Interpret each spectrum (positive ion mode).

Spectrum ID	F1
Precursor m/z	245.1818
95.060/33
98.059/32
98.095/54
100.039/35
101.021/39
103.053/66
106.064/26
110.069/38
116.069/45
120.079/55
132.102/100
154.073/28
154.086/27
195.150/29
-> Small ions: 116.069 C5H10NO2+. Ranked ion formulas (unconfirmed): C12H25N2O3+ (score 0.11, explains 74%). Retention time: 4.1 min.

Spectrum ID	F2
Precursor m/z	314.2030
98.095/39 [C6H12N+]
110.070/39 [C5H8N3+]
110.095/18 [C7H12N+]
112.111/53 [C7H14N+]
116.070/83 [C5H10NO2+]
120.080/14 [C8H10N+]
122.096/27 [C8H12N+]
139.122/100 [C8H15N2+]
140.127/14
155.117/49 [C8H15N2O+]
167.119/23 [C9H15N2O+]
169.133/19 [C9H17N2O+]
173.130/53 [C13H17+]
201.123/62 [C9H17N2O3+]
-> The ion is C15H28N3O4+. Class: Carboxylic acids and derivatives. This scan alone may not settle the call. Retention time: 4.1 min.

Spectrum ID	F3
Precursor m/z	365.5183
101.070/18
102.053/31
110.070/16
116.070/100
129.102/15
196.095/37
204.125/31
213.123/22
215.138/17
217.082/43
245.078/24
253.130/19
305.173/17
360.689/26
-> Small ions: 116.070 C5H10NO2+, 102.053 C4H8NO2+, 101.070 C4H9N2O+. Retention time: 4.1 min.

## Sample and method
Sample origin: Photorhabdus or Xenorhabdus
MS platform: impact
Preparation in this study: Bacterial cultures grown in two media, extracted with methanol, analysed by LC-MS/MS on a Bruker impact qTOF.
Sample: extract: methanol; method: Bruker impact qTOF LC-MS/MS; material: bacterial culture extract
Study: PhotoXeno Thai screen
Keywords: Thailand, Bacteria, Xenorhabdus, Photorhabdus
